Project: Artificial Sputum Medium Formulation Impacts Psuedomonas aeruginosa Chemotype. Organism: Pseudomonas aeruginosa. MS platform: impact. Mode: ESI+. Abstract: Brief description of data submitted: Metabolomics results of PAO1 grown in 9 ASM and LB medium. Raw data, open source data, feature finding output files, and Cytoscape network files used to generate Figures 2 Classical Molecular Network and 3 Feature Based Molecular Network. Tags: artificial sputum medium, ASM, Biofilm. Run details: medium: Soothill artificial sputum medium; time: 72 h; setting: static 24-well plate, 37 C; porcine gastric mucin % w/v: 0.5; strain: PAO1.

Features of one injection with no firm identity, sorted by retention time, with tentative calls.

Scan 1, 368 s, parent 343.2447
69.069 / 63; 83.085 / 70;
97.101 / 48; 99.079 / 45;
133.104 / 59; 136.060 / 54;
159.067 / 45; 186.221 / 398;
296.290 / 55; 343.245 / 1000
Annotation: Low-mass fragments fit 97.101 C7H13+, 83.085 C6H11+, 69.069 C5H9+.

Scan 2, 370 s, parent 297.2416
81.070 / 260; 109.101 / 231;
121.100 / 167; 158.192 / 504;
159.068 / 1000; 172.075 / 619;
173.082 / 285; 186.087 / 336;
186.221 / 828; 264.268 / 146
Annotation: Best ion formula, uncertain: C18H33O3+. Some main peaks are unassigned, so the spectrum may be mixed.

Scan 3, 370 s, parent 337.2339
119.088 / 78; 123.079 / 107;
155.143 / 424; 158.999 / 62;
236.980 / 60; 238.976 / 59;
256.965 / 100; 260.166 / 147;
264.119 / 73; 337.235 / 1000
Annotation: Ion formula C18H34NaO4+; adduct and structure open. This ion alone may not settle the call.

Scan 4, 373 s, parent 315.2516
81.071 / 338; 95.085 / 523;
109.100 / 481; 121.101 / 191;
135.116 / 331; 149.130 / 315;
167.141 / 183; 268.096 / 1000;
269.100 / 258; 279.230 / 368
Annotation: C18H35O4+; most likely C18H34O4 as [M+H]+. No structure assigned. Estimated probability 0.70.
Assigned peaks: 81.071 C6H9+; 95.085 C7H11+; 109.100 C8H13+; 121.101 C9H13+; 135.116 C10H15+; 167.141 C11H19O+; 279.230 C18H31O2+

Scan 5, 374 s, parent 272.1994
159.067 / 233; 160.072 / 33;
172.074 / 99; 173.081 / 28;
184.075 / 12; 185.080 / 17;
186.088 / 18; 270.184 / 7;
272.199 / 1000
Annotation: [M+H]+ of C18H25NO; probably 2-Nonylquinolin-4(1h)-One, CCCCCCCCCc1cc(=O)c2ccccc2[nH]1 or a near isomer. Class: Quinolines and derivatives. Estimated probability 0.83.
Assigned peaks: 159.067 C10H9NO+•; 172.074 C11H10NO+; 272.199 C18H26NO+ precursor
Candidates for C18H25NO [M+H]+, with the chance of each: 2-Nonylquinolin-4(1h)-One, CCCCCCCCCc1cc(=O)c2ccccc2[nH]1 (32%); 3-methyl-2-octyl-1H-quinolin-4-one, CCCCCCCCc1[nH]c2ccccc2c(=O)c1C (4%); something else (64%)

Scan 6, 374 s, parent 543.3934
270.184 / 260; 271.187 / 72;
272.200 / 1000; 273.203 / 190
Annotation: Best ion formula, uncertain: C36H51N2O2+. Estimated probability 0.76.
Assigned peaks: 270.184 C18H24NO+; 272.200 C18H26NO+

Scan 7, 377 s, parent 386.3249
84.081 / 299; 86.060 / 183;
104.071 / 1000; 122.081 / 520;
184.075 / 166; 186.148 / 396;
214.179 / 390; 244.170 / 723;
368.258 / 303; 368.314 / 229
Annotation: Best ion formula, uncertain: C22H44NO4+. Estimated probability 0.77.
Assigned peaks: 84.081 C5H10N+; 86.060 C4H8NO+; 104.071 C4H10NO2+; 122.081 C4H12NO3+; 186.148 C10H20NO2+; 214.179 C12H24NO2+; 368.314 C22H42NO3+

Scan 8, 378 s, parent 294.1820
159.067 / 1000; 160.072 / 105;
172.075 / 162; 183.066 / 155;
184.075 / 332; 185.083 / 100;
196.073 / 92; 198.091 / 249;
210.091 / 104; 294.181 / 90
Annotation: Formula candidates: C20H24NO+ (73% of fragment height).
